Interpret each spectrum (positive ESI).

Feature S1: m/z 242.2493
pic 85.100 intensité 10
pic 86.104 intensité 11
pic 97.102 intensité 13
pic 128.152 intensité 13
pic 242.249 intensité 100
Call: Ion formula C15H32NO+; adduct and structure open. This scan alone may not settle the call. RT 454 s.

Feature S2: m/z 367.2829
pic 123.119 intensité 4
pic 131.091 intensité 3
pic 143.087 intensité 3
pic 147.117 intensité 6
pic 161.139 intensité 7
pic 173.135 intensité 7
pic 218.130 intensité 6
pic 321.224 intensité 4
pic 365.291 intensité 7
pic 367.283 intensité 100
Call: Tentative composition C20H40NaO4+. This scan alone may not settle the call. RT 461 s.

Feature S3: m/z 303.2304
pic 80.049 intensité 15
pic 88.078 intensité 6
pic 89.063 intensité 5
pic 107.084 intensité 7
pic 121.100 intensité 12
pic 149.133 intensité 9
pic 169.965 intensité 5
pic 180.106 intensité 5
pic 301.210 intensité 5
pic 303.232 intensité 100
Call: Tentative composition C18H32NaO2+. This scan alone may not settle the call. RT 438 s.

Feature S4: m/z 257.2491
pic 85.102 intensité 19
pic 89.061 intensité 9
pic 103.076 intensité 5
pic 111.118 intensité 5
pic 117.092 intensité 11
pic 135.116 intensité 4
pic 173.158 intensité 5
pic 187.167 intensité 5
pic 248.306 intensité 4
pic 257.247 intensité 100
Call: Small ions: 117.092 C6H13O2+, 111.118 C8H15+, 103.076 C5H11O2+, 85.102 C6H13+. RT 455 s.

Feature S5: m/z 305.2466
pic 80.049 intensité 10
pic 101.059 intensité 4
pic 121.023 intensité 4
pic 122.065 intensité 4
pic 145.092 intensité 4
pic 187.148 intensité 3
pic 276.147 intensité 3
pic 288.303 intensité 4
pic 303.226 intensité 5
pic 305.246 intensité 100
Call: Tentative composition C18H34NaO2+. This ion alone may not settle the call. RT 463 s.

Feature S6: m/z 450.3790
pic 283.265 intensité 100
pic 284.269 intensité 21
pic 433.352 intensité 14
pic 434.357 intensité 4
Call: Ion formula C24H52NO6+; adduct and structure open. Some main peaks are unassigned, so the spectrum may be mixed. RT 457 s.

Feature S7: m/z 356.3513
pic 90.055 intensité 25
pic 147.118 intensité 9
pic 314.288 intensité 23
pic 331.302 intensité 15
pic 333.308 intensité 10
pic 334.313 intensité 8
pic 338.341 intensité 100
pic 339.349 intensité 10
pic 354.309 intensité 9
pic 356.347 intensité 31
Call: Precursor loses H2O to 338.341. Small ions: 147.118 C11H15+, 90.055 C3H8NO2+. RT 425 s.

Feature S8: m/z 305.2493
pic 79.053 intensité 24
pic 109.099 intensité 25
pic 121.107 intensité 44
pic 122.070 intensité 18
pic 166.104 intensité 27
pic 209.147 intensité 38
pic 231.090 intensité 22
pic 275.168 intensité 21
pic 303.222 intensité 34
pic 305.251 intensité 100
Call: Tentative composition C20H33O2+. This scan alone may not settle the call. RT 432 s.

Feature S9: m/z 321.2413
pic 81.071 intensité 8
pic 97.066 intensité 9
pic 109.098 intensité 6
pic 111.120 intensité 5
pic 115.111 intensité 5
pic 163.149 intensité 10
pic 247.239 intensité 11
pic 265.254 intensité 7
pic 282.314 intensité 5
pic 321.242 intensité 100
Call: Tentative composition C18H34NaO3+. This ion alone may not settle the call. RT 463 s.

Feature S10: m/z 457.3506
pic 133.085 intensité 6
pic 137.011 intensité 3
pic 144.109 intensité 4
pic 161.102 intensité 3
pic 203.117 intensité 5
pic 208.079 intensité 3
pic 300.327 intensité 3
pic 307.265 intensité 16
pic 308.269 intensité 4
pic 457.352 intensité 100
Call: Ion formula C24H50NaO6+; adduct and structure open. This ion alone may not settle the call. RT 439 s.

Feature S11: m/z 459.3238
pic 89.061 intensité 27
pic 133.088 intensité 21
pic 177.114 intensité 21
pic 221.141 intensité 5
pic 239.238 intensité 5 (C16H31O+)
pic 283.264 intensité 100 (C18H35O2+)
pic 284.267 intensité 21
pic 456.787 intensité 4
pic 457.349 intensité 9
Call: Tentative composition C27H43N2O4+. This scan alone may not settle the call. Estimated probability 0.70. RT 443 s.

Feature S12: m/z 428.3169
pic 120.082 intensité 68 (C8H10N+)
pic 121.084 intensité 8
pic 166.088 intensité 100 (C9H12NO2+)
pic 167.091 intensité 11
pic 263.241 intensité 3
pic 382.316 intensité 6
pic 428.318 intensité 16 (precursor)
Call: Tentatively the lipid FA 18:2 amide of phenylalanine (C27H41NO3, [M+H]+). This scan alone may not settle the call. Estimated probability 0.69. RT 436 s.

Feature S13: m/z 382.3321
pic 83.087 intensité 3
pic 118.087 intensité 100 (C5H12NO2+)
pic 265.254 intensité 12 (C18H33O+)
pic 283.261 intensité 4
pic 336.329 intensité 6 (C22H42NO+ (loss of CH2O2))
pic 364.322 intensité 7 (C23H42NO2+ (loss of H2O))
pic 382.332 intensité 36 (precursor)
Call: Tentatively the lipid FA 18:1 amide of norvaline (C23H43NO3, [M+H]+). Estimated probability 0.59. RT 447 s.

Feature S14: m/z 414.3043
pic 104.053 intensité 33 (C4H10NS+)
pic 133.036 intensité 10
pic 133.088 intensité 7
pic 135.118 intensité 10 (C10H15+)
pic 150.059 intensité 100 (C5H12NO2S+)
pic 283.265 intensité 22 (C18H35O2+)
pic 284.266 intensité 6
pic 366.298 intensité 17
pic 367.307 intensité 6
pic 414.306 intensité 23 (precursor)
Call: Probably FA 18:1 amide of methionine, C23H43NO3S, as [M+H]+. Estimated probability 0.74. RT 444 s.

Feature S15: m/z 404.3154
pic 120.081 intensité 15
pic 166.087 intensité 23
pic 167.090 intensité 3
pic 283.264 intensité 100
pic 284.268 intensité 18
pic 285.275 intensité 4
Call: [M+H]+ of C25H41NO3; a weak lead is Phe-C16:0, CCCCCCCCCCCCCCCC(=O)NC(Cc1ccccc1)C(=O)O or something close to it. RT 451 s.

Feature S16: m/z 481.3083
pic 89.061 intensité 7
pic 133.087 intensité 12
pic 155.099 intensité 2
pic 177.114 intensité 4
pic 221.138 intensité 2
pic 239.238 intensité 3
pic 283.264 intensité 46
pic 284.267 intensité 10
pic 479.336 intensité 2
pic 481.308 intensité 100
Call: Small ions: 89.061 C4H9O2+. Often a marker: 89.061 (polyethylene glycol unit); isomers are possible. RT 443 s.

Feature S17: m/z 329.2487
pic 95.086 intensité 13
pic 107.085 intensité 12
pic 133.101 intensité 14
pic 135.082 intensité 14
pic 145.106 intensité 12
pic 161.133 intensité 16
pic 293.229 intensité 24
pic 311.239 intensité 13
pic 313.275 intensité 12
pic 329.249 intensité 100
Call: Tentative composition C22H33O2+. RT 429 s.

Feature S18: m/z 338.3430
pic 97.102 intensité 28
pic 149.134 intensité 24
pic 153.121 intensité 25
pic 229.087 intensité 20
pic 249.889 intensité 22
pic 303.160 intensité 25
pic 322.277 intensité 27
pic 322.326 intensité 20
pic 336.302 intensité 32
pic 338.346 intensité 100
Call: Ion formula C22H44NO+; adduct and structure open. This scan alone may not settle the call. RT 424 s.

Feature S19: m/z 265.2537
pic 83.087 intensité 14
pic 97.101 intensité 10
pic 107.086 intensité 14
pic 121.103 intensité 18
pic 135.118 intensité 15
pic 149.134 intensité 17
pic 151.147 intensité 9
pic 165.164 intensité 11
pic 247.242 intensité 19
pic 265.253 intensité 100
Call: Ion formula C18H33O+; adduct and structure open. RT 462 s.

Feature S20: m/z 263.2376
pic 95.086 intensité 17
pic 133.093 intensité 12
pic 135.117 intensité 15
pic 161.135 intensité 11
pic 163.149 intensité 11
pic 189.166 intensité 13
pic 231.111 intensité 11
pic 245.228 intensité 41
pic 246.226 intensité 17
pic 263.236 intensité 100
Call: Precursor loses H2O to 245.228. Small ions: 163.149 C12H19+, 135.117 C10H15+, 95.086 C7H11+. RT 438 s.

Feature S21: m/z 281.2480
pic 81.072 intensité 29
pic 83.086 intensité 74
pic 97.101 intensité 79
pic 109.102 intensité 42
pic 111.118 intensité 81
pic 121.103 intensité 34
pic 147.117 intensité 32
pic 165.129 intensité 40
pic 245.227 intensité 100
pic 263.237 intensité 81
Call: Ion C18H33O2+, likely [M+H]+ of C18H32O2; structure open. RT 439 s.

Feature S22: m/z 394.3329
pic 86.097 intensité 46 (C5H12N+)
pic 132.103 intensité 100 (C6H14NO2+)
pic 133.104 intensité 4
pic 245.228 intensité 3
pic 263.240 intensité 6
pic 348.329 intensité 9 (C23H42NO+ (loss of CH2O2))
pic 349.335 intensité 3
pic 376.323 intensité 4 (C24H42NO2+ (loss of H2O))
pic 394.334 intensité 34 (precursor)
Call: Tentatively the lipid FA 18:2 amide of leucine (C24H43NO3, [M+H]+). Estimated probability 0.65. RT 435 s.

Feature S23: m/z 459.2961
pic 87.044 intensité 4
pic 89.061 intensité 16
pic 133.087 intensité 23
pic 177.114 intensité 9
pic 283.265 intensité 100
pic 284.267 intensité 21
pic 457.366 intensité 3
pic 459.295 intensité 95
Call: Precursor loses C6H8O6 to 283.265. Small ions: 89.061 C4H9O2+. Often a marker: 89.061 (polyethylene glycol unit); isomers are possible. RT 443 s.

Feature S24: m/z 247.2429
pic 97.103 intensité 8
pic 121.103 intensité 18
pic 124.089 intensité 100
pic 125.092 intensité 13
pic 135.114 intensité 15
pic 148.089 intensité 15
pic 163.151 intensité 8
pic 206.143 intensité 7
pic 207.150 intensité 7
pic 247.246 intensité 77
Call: Unassigned. RT 462 s.

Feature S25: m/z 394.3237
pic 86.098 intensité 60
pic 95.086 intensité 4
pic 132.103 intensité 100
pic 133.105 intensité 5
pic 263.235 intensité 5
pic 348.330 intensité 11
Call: Small ions: 132.103 C6H14NO2+, 86.098 C5H12N+. Often a marker: 86.098 (leucine or isoleucine immonium); isomers are possible. RT 438 s.

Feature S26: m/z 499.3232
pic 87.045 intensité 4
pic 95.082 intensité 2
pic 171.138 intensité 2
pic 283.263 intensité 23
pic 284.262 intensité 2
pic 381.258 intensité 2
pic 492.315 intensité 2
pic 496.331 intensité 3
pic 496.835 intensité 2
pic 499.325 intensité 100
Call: Tentative composition C29H48NaO3S+. This ion alone may not settle the call. RT 445 s.

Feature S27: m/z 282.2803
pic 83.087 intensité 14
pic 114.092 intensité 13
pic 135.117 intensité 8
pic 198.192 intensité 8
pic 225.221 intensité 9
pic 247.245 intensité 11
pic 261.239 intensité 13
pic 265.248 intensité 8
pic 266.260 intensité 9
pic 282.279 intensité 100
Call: Tentative composition C18H36NO+. RT 432 s.

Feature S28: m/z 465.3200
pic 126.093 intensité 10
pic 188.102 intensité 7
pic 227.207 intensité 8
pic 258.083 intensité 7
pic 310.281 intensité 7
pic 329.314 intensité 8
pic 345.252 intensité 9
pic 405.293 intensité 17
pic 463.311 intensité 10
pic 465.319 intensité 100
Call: Unassigned. RT 465 s.

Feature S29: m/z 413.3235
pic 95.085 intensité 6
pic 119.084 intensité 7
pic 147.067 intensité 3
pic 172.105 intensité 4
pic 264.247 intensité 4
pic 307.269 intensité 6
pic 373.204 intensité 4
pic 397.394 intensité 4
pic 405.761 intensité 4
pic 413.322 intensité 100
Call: Small ions: 147.067 C7H7N4+. RT 439 s.

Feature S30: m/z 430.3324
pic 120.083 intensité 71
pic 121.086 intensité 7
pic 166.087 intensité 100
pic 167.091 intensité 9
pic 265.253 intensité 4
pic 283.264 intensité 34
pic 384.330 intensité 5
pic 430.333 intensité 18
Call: Tentatively the lipid FA 18:1 amide of phenylalanine (C27H43NO3, [M+H]+). RT 459 s.

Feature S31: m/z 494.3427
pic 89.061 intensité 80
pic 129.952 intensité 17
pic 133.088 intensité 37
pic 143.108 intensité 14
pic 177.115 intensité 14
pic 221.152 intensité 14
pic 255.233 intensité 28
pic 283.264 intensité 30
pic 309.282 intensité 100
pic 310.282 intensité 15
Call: Small ions: 143.108 C8H15O2+, 89.061 C4H9O2+. Often a marker: 89.061 (polyethylene glycol unit); isomers are possible. RT 448 s.

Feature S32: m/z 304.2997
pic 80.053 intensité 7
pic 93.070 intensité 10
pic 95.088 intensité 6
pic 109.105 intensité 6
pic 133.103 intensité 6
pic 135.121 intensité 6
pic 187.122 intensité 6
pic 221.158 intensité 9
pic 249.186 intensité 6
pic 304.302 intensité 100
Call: Ion formula C21H38N+; adduct and structure open. This scan alone may not settle the call. RT 434 s.

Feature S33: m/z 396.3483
pic 86.097 intensité 60 (C5H12N+)
pic 132.103 intensité 100 (C6H14NO2+)
pic 133.106 intensité 5
pic 350.342 intensité 9
pic 378.337 intensité 4
pic 396.348 intensité 39 (precursor)
Call: Ion C24H46NO3+, likely [M+H]+ of C24H45NO3; structure open. Likely class: Carboxylic acids and derivatives. Estimated probability 0.99. RT 460 s.

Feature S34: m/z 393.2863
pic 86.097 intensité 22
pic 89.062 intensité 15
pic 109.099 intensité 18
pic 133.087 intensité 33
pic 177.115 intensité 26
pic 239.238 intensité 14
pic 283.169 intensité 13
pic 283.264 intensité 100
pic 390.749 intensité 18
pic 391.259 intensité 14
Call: Small ions: 86.097 C5H12N+. Often a marker: 86.097 (leucine or isoleucine immonium); isomers are possible. RT 446 s.

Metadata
Source: Homo sapiens
Instrument: maXis
Study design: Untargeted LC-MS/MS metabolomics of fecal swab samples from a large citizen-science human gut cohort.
Material: feces
Extract: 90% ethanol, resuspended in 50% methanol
Clinical group: healthy
Project: AmericanGut3K dataset
